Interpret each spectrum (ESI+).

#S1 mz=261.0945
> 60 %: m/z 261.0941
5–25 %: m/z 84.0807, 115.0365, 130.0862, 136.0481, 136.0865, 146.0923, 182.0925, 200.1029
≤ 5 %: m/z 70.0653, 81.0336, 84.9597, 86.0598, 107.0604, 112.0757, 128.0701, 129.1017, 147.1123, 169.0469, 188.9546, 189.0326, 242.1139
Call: Mass differences fit C6H10O4 to 115.0365. Small ions: 146.0923 C5H12N3O2+, 136.0865 C7H10N3+, 130.0862 C6H12NO2+, 128.0701 C6H10NO2+, 112.0757 C6H10NO+, 107.0604 C6H7N2+, 86.0598 C4H8NO+, 84.0807 C5H10N+, 81.0336 C5H5O+, 70.0653 C4H8N+. Possible markers: 84.0807 (lysine or pipecolate immonium). Retention time: 0.3 min.

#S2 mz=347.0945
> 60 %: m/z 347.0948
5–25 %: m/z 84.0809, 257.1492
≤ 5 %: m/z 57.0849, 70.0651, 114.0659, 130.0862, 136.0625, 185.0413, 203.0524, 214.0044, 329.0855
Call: Mass differences fit C6H10O5 to 185.0413. Small ions: 130.0862 C6H12NO2+, 114.0659 C4H8N3O+, 84.0809 C5H10N+, 70.0651 C4H8N+. Possible markers: 84.0809 (lysine or pipecolate immonium), 70.0651 (proline immonium). Retention time: 0.3 min.

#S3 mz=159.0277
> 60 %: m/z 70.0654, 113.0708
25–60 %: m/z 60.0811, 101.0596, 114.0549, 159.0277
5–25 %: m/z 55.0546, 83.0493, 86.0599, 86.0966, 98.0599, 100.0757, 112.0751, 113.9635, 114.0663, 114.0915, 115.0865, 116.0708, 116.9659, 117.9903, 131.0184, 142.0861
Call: Ion formula probably C5H4N4NaO+. Possibly formed in the source. Much of the strong signal is not assigned to this ion. Retention time: 0.3 min.

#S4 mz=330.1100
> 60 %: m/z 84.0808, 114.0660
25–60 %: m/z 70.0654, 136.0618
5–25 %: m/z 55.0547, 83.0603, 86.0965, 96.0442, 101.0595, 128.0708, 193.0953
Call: Small ions: 136.0618 C5H6N5+, 128.0708 C6H10NO2+, 114.0660 C4H8N3O+, 101.0595 C5H9O2+, 96.0442 C5H6NO+, 86.0965 C5H12N+, 84.0808 C5H10N+, 83.0603 C4H7N2+, 70.0654 C4H8N+, 55.0547 C4H7+. Possible markers: 136.0618 (protonated adenine), 84.0808 (lysine or pipecolate immonium), 70.0654 (proline immonium). Formula candidates: C14H13FN7O2+, score 0.12. Retention time: 0.3 min.

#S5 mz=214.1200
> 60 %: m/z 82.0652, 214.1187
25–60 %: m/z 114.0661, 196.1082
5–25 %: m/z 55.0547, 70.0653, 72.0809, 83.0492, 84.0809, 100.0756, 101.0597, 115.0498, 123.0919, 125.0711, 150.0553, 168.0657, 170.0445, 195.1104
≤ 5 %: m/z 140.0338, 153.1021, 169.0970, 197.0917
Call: Small ions: 168.0657 C8H10NO3+, 125.0711 C6H9N2O+, 123.0919 C7H11N2+, 115.0498 C4H7N2O2+, 114.0661 C4H8N3O+, 101.0597 C5H9O2+, 100.0756 C5H10NO+, 84.0809 C5H10N+, 83.0492 C5H7O+, 82.0652 C5H8N+, 72.0809 C4H10N+, 70.0653 C4H8N+, 55.0547 C4H7+. Possible markers: 70.0653 (proline immonium). Retention time: 0.4 min.

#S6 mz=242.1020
> 60 %: m/z 242.1028 [C11H16NO5+ precursor]
25–60 %: m/z 224.0884
5–25 %: m/z 70.0654 [C4H8N+], 84.0811 [C5H10N+], 96.0445 [C5H6NO+], 101.0598 [C5H9O2+], 114.0663, 126.0548 [C6H8NO2+], 152.0706 [C8H10NO2+ (loss of C3H6O3)], 178.0980, 196.1082
≤ 5 %: m/z 55.0547 [C4H7+], 72.0807 [C4H10N+], 81.0337 [C5H5O+], 99.0917, 121.0763, 124.0393 [C6H6NO2+], 125.0231 [C6H5O3+], 153.1022, 183.1124, 206.0949, 225.1236
Call: Composition C11H16NO5+; not identified further. Retention time: 0.4 min.

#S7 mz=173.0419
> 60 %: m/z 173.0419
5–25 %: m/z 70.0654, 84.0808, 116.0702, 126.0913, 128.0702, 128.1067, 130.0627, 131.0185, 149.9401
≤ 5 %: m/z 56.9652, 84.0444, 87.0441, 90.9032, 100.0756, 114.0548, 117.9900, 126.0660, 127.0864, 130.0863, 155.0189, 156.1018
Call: Small ions: 87.0441 C4H7O2+. Retention time: 0.3 min.

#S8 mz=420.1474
> 60 %: m/z 420.1469 [C15H27NNaO11+ precursor]
5–25 %: m/z 84.0808 [C5H10N+], 258.0945 [C9H17NNaO6+]
≤ 5 %: m/z 72.0809 [C4H10N+], 81.0335 [C5H5O+], 102.0551 [C4H8NO2+], 116.0705 [C5H10NO2+], 211.8238, 230.2413, 404.1210
Call: Likely formula C15H27NO11 ([M+Na]+, ion C15H27NNaO11+). Retention time: 0.3 min.

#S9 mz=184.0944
> 60 %: m/z 125.0208 [C4H6NaO3+ (loss of C3H9N)], 138.0658
25–60 %: m/z 96.0443 [C5H6NO+ (loss of C2H9NaO2)], 166.0612, 184.0958 [C7H15NNaO3+ precursor]
5–25 %: m/z 70.0653 [C4H8N+], 86.0964 [C5H12N+ (loss of C2H3NaO3)], 114.0548 [C5H8NO2+ (loss of C2H7NaO)], 122.0597, 123.0916, 124.9998, 138.0549, 140.0340, 143.0189, 154.0498, 161.0297, 166.0016, 166.0491
≤ 5 %: m/z 119.0189, 119.9877, 139.0859, 166.0979
Call: [M+Na]+ of C7H15NO3; best candidate, uncertain: Carnitine, C[N+](C)(C)CC(O)CC(=O)O. Retention time: 0.3 min.
Chance of each structure for C7H16NO3 [M+Na]+: Carnitine, C[N+](C)(C)CC(O)CC(=O)O: 0.54; none of these: 0.46

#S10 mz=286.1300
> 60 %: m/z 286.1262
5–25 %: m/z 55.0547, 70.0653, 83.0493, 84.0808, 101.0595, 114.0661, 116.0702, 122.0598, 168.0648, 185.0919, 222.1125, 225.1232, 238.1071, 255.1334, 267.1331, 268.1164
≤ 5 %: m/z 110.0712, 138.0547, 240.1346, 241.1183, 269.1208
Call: Small ions: 138.0547 C7H8NO2+, 122.0598 C7H8NO+, 116.0702 C5H10NO2+, 114.0661 C4H8N3O+, 110.0712 C5H8N3+, 101.0595 C5H9O2+, 84.0808 C5H10N+, 83.0493 C5H7O+, 70.0653 C4H8N+, 55.0547 C4H7+. Possible markers: 110.0712 (histidine immonium), 84.0808 (lysine or pipecolate immonium), 70.0653 (proline immonium). Retention time: 0.4 min.

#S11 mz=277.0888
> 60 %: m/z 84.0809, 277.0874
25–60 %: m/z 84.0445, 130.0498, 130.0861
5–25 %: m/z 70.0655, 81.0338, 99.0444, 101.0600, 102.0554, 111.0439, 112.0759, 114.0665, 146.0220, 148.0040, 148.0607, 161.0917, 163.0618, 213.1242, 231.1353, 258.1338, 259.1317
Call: Small ions: 161.0917 C6H13N2O3+, 130.0861 C6H12NO2+, 130.0498 C5H8NO3+, 111.0439 C6H7O2+, 101.0600 C5H9O2+, 99.0444 C5H7O2+, 84.0445 C4H6NO+, 81.0338 C5H5O+, 70.0655 C4H8N+. Possible markers: 84.0445 (glutamate or glutamine fragment), 70.0655 (proline immonium). Retention time: 0.3 min.

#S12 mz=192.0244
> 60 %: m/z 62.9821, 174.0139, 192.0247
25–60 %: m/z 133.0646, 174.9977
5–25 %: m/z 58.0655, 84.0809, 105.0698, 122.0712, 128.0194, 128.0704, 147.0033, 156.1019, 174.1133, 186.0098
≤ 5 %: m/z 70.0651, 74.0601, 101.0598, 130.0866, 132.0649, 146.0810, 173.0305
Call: Mass differences fit NH3 to 174.9977, H2O to 174.0139, CH3NO to 147.0033, C5H7NO3 to 62.9821. Retention time: 0.3 min.

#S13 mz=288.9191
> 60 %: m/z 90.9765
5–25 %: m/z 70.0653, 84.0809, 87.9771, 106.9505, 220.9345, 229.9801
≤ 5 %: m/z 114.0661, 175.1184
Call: Reads as inorganic or metal-containing ion. A better scan would help confirm this. Retention time: 0.2 min.

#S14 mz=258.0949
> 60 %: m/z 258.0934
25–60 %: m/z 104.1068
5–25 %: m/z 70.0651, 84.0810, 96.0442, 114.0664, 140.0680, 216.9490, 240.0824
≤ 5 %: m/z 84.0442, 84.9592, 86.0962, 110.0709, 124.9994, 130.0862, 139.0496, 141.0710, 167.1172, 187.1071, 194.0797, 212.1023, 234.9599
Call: Small ions: 114.0664 C4H8N3O+, 104.1068 C5H14NO+, 96.0442 C5H6NO+, 86.0962 C5H12N+, 84.0810 C5H10N+, 84.0442 C4H6NO+, 70.0651 C4H8N+. Possible markers: 104.1068 (choline), 84.0810 (lysine or pipecolate immonium), 70.0651 (proline immonium). Formula candidates: C9H17NNaO6+, score 0.38. Retention time: 0.3 min.

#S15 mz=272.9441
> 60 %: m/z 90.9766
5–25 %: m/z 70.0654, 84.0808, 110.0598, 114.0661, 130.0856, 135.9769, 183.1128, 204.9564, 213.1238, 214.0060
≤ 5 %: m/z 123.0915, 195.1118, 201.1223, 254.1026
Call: Small ions: 70.0654 C4H8N+. Retention time: 0.3 min.

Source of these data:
Sample origin: Rattus norvegicus
MS platform: Q Exactive
Preparation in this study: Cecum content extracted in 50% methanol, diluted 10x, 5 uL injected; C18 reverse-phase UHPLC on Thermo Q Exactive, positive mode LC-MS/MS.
Extract: 50% MeOH
Setting: site MI
Method: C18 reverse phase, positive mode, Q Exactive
Material: cecum
Title: CMI - SEED - Cecum Metabolomics
Repository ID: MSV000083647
